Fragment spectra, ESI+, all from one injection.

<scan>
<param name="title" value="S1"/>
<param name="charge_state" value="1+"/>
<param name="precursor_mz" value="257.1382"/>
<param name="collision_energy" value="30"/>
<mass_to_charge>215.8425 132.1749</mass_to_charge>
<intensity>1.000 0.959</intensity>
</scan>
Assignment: Ion formula probably C13H21O5+. This ion alone may not settle the call. It comes off at 756 s.

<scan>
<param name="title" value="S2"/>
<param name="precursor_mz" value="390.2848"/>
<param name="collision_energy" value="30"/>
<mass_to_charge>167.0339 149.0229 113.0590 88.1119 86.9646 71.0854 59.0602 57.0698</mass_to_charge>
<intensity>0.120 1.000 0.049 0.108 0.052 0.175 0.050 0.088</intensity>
<annotation>"C8H7O4+" "C8H5O3+" "C6H9O2+" "C5H14N+" "" "C5H11+" "" "C4H9+"</annotation>
</scan>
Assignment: Ion formula probably C20H40NO6+. This ion alone may not settle the call. The spectrum may be mixed. It comes off at 756 s.

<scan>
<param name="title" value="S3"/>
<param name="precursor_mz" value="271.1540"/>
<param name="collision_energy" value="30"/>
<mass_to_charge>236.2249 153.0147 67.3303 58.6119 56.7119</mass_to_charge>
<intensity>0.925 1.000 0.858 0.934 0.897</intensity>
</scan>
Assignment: Ion formula probably C14H23O5+. This ion alone may not settle the call. Some main peaks are unassigned, so the spectrum may be mixed. The spectrum may be mixed. It comes off at 757 s.

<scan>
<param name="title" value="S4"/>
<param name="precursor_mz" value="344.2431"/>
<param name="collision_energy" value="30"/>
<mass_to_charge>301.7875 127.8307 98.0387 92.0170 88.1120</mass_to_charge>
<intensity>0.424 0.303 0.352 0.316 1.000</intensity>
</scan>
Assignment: Ion formula C18H34NO5+; adduct and structure open. A better scan would help confirm this. Some main peaks are unassigned, so the spectrum may be mixed. The spectrum may be mixed. It comes off at 756 s.

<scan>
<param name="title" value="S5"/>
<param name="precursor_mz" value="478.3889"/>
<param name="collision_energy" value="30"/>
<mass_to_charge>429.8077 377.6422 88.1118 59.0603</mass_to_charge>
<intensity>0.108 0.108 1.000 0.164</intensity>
<annotation>"" "" "C5H14N+" ""</annotation>
</scan>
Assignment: Ion formula probably C29H52NO4+. Likely class: Steroids and steroid derivatives. The spectrum may be mixed. It comes off at 756 s.

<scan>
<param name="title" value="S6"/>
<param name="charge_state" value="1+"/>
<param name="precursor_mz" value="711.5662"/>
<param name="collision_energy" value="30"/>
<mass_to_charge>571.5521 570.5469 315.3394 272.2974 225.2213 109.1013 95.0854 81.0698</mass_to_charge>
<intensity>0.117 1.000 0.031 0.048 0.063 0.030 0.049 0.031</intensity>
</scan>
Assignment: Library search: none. Candidate ion formulas, none certain: C44H75N2O5+ 0.28. Neutral losses: C2H8NO4P to 570.5469. It comes off at 757 s.

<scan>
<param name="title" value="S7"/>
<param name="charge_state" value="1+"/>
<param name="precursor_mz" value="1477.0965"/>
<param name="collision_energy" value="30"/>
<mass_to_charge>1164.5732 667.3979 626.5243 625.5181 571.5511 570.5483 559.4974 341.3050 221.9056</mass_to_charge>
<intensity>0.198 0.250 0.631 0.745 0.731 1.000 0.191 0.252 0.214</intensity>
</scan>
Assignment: Ion formula probably C80H156N3O16P2+. This ion alone may not settle the call. Some main peaks are unassigned, so the spectrum may be mixed. It comes off at 756 s.

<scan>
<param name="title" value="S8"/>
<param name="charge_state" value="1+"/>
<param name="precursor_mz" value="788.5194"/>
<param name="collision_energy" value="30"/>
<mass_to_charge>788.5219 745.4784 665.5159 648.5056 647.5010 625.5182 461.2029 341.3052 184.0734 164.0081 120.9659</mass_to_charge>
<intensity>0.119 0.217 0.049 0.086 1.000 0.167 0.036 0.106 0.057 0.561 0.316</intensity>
<annotation>"C43H76NNaO8P+ (precursor)" "C41H71NaO8P+ (C2H5N lost)" "" "" "" "C41H69O4+" "" "C21H41O3+" "" "C2H8NNaO4P+" ""</annotation>
</scan>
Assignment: Ion formula probably C43H76NNaO8P+. Likely class: Glycerophospholipids. It comes off at 757 s.

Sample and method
Species: Caenorhabditis elegans
MS platform: Thermo Orbitrap ID-X Tribrid
Method: positive mode lipidomics, C18
Time: day 1 adult
Genotype: osm-8(dr170) mutant
Medium: NGM plates with OP50, 51 mM NaCl
Material: whole worms (day 1 adults)
Sample metadata: sample source: C.Elegans tissue
Title: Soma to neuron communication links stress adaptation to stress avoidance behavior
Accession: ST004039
